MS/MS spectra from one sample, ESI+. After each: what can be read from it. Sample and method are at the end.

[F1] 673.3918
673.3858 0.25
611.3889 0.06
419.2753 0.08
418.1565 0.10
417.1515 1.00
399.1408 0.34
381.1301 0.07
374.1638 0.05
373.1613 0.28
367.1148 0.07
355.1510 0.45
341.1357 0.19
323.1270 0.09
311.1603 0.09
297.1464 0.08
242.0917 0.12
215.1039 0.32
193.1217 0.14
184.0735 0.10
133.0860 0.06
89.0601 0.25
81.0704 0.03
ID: Low-mass fragments fit 133.0860 C6H13O3+, 89.0601 C4H9O2+. Often a marker: 89.0601 (polyethylene glycol unit); isomers are possible. RT = 8.0 min

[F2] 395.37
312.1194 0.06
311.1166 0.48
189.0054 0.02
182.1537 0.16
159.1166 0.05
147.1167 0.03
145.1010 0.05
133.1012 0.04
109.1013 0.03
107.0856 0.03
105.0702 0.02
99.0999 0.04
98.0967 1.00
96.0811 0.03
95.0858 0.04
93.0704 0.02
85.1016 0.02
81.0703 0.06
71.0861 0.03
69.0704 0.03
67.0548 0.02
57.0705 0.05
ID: Low-mass fragments fit 98.0967 C6H12N+, 81.0703 C6H9+. RT = 8.0 min

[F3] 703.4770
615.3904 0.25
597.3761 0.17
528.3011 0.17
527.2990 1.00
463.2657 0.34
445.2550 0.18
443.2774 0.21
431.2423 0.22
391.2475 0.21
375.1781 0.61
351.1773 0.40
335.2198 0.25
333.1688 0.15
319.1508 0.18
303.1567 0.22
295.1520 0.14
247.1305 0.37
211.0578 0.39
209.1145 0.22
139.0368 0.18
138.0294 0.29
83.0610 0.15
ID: Low-mass fragments fit 83.0610 C4H7N2+. RT = 7.8 min

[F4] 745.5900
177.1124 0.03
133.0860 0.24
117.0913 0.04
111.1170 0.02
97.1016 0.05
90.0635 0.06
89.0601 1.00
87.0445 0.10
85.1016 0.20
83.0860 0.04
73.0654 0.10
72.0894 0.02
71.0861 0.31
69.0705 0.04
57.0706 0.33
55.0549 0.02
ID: Low-mass fragments fit 133.0860 C6H13O3+, 97.1016 C7H13+, 89.0601 C4H9O2+, 87.0445 C4H7O2+, 85.1016 C6H13+, 73.0654 C4H9O+, 71.0861 C5H11+. Often a marker: 133.0860 (polyethylene glycol unit), 89.0601 (polyethylene glycol unit); isomers are possible. RT = 8.1 min

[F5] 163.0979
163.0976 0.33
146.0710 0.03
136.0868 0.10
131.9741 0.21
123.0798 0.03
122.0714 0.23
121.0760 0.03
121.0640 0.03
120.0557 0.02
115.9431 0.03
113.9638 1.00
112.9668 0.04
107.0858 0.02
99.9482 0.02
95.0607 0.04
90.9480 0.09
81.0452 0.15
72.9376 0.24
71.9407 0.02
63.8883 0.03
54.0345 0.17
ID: Low-mass fragments fit 136.0868 C7H10N3+, 122.0714 C6H8N3+, 81.0452 C4H5N2+. RT = 8.0 min

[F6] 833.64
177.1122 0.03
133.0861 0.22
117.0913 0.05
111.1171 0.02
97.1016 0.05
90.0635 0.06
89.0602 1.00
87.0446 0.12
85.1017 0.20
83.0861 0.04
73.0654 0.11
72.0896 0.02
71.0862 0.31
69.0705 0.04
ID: Ion C42H90NO14+, likely [M+NH4]+ of C42H86O14; structure open. Likely class: Organooxygen compounds. The selected precursor is its M+1 isotope peak. (p = 0.83). RT = 8.1 min

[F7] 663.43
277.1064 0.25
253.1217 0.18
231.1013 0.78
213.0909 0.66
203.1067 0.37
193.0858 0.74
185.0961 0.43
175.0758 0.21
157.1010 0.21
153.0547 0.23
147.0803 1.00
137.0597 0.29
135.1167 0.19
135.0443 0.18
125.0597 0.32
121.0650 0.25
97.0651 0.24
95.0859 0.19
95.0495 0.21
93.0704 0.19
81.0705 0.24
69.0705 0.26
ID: Ion C37H60NO9+, likely [M+NH4]+ of C37H56O9; structure open. The selected precursor is its M+1 isotope peak. (p = 0.84). RT = 7.9 min

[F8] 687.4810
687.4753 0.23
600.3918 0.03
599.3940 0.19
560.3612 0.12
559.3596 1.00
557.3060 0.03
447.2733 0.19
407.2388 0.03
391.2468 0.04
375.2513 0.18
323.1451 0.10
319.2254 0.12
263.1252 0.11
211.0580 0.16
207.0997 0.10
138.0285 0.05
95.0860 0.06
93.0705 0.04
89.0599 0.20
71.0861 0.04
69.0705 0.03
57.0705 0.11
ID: Low-mass fragments fit 95.0860 C7H11+, 89.0599 C4H9O2+. Often a marker: 89.0599 (polyethylene glycol unit); isomers are possible. RT = 7.9 min

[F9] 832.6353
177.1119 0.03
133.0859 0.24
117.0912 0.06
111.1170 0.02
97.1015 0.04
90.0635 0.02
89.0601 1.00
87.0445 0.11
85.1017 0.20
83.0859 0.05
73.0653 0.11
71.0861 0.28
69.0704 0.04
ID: Low-mass fragments fit 133.0859 C6H13O3+, 117.0912 C6H13O2+, 89.0601 C4H9O2+, 87.0445 C4H7O2+, 85.1017 C6H13+, 73.0653 C4H9O+, 71.0861 C5H11+. Often a marker: 133.0859 (polyethylene glycol unit), 89.0601 (polyethylene glycol unit); isomers are possible. RT = 8.1 min

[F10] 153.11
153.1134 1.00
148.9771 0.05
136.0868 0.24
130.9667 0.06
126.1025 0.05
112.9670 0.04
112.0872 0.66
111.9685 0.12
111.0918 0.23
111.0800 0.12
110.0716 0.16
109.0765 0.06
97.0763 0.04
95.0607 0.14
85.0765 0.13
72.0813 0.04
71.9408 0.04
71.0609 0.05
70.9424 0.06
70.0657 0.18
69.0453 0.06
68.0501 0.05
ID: Low-mass fragments fit 85.0765 C4H9N2+, 72.0813 C4H10N+, 71.0609 C3H7N2+, 70.0657 C4H8N+. Often a marker: 70.0657 (proline immonium); isomers are possible. RT = 7.9 min

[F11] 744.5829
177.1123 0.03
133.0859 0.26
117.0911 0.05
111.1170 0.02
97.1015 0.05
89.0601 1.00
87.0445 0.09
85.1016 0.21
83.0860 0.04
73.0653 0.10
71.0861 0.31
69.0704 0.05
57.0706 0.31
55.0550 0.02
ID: Low-mass fragments fit 133.0859 C6H13O3+, 117.0911 C6H13O2+, 97.1015 C7H13+, 89.0601 C4H9O2+, 87.0445 C4H7O2+, 85.1016 C6H13+, 73.0653 C4H9O+, 71.0861 C5H11+, 69.0704 C5H9+. Often a marker: 133.0859 (polyethylene glycol unit), 89.0601 (polyethylene glycol unit); isomers are possible. RT = 8.1 min

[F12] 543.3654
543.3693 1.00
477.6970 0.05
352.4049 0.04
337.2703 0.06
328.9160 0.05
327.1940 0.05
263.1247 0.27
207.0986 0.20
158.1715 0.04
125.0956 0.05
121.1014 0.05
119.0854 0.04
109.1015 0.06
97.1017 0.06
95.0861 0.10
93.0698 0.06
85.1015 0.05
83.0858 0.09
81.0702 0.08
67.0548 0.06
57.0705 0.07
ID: Low-mass fragments fit 121.1014 C9H13+, 119.0854 C9H11+, 109.1015 C8H13+, 97.1017 C7H13+, 95.0861 C7H11+, 93.0698 C7H9+, 85.1015 C6H13+, 83.0858 C6H11+, 81.0702 C6H9+, 67.0548 C5H7+. RT = 7.9 min

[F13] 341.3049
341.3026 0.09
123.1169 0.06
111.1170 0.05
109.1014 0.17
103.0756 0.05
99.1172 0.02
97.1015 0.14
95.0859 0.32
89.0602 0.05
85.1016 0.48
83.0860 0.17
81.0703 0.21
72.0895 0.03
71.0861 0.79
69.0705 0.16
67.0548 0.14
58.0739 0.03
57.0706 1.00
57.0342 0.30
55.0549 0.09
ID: Low-mass fragments fit 123.1169 C9H15+, 109.1014 C8H13+, 97.1015 C7H13+, 95.0859 C7H11+, 89.0602 C4H9O2+, 85.1016 C6H13+, 83.0860 C6H11+, 81.0703 C6H9+, 71.0861 C5H11+, 69.0705 C5H9+, 67.0548 C5H7+. RT = 8.0 min

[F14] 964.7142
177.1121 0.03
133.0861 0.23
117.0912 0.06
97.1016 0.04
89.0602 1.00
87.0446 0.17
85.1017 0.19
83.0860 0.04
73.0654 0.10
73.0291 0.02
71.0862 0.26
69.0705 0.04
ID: Low-mass fragments fit 133.0861 C6H13O3+, 117.0912 C6H13O2+, 89.0602 C4H9O2+, 87.0446 C4H7O2+, 85.1017 C6H13+, 73.0654 C4H9O+, 71.0862 C5H11+. Often a marker: 133.0861 (polyethylene glycol unit), 89.0602 (polyethylene glycol unit); isomers are possible. RT = 8.0 min

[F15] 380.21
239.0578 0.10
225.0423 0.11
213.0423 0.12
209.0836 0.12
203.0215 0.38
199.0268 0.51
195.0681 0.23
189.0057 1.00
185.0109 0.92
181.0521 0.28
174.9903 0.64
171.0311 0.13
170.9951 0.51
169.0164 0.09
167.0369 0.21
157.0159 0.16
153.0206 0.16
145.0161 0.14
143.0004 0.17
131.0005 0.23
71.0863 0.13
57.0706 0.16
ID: Reads as metal adduct ion. (p = 0.54). RT = 7.8 min

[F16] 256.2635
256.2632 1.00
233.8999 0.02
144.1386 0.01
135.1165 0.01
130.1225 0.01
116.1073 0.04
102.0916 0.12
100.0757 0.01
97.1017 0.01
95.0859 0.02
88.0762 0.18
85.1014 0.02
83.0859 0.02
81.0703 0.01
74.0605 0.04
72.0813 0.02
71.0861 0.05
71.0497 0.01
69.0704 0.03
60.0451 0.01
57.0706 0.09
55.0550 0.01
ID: Low-mass fragments fit 116.1073 C6H14NO+, 102.0916 C5H12NO+, 88.0762 C4H10NO+, 85.1014 C6H13+, 83.0859 C6H11+, 74.0605 C3H8NO+, 72.0813 C4H10N+, 71.0861 C5H11+, 69.0704 C5H9+. RT = 8.0 min

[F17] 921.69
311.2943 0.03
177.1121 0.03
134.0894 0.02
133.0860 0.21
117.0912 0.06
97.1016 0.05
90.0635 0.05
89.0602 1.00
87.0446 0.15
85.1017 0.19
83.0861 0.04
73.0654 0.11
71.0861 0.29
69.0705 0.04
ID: [M+NH4]+ of C46H94O16; a weak lead is CCCCCCCCCCCCCCCCOCCOCCOCCOCCOCCOCCOCCOCCOCCOCCOCCOCCOCCOCCOCCO or something close to it. The selected precursor is its M+1 isotope peak. (p = 0.68). RT = 8.1 min

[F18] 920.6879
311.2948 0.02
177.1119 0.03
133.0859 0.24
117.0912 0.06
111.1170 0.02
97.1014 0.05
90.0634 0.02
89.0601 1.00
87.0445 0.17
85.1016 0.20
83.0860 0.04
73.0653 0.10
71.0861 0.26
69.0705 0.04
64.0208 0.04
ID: Low-mass fragments fit 133.0859 C6H13O3+, 117.0912 C6H13O2+, 89.0601 C4H9O2+, 87.0445 C4H7O2+, 85.1016 C6H13+, 73.0653 C4H9O+, 71.0861 C5H11+. Often a marker: 133.0859 (polyethylene glycol unit), 89.0601 (polyethylene glycol unit); isomers are possible. RT = 8.0 min

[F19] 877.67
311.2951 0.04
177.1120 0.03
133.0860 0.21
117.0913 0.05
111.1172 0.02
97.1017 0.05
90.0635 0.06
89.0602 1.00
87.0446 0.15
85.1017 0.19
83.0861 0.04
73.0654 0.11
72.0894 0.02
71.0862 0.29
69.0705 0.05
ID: Low-mass fragments fit 133.0860 C6H13O3+, 117.0913 C6H13O2+, 97.1017 C7H13+, 89.0602 C4H9O2+, 87.0446 C4H7O2+, 85.1017 C6H13+, 73.0654 C4H9O+, 71.0862 C5H11+. Often a marker: 133.0860 (polyethylene glycol unit), 89.0602 (polyethylene glycol unit); isomers are possible. RT = 8.1 min

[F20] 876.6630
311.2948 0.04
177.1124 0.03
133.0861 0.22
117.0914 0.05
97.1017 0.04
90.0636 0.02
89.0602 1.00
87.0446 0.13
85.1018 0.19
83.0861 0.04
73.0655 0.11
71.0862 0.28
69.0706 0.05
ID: Low-mass fragments fit 133.0861 C6H13O3+, 117.0914 C6H13O2+, 89.0602 C4H9O2+, 87.0446 C4H7O2+, 85.1018 C6H13+. Often a marker: 133.0861 (polyethylene glycol unit), 89.0602 (polyethylene glycol unit); isomers are possible. RT = 8.1 min

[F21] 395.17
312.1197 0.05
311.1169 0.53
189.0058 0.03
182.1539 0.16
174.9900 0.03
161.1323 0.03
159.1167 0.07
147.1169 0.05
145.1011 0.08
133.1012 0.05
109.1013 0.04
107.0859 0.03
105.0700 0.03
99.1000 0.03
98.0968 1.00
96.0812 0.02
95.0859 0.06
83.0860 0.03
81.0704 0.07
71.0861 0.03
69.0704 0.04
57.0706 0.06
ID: Low-mass fragments fit 145.1011 C11H13+, 133.1012 C10H13+, 98.0968 C6H12N+, 95.0859 C7H11+, 81.0704 C6H9+. RT = 7.9 min

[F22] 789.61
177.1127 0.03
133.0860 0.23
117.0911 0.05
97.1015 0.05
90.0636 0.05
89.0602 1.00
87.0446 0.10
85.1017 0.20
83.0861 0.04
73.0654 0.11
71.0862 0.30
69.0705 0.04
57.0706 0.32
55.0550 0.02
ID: Ion C40H86NO13+, likely [M+NH4]+ of C40H82O13; structure open. The selected precursor is its M+1 isotope peak. (p = 0.74). RT = 8.1 min

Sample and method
Organism: Euphorbiaceae
Mass spectrometer: Q-Exactive Plus
Preparation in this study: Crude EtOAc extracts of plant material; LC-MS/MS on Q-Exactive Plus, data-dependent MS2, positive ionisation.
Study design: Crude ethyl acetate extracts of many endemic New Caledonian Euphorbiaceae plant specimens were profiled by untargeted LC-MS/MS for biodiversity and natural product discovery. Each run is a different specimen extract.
This injection: material: plant crude extract; method: Q-Exactive Plus, ddMS2, positive mode; extract: ethyl acetate; setting: New Caledonia
Study: New Caledonian Euphorbiaceae part2
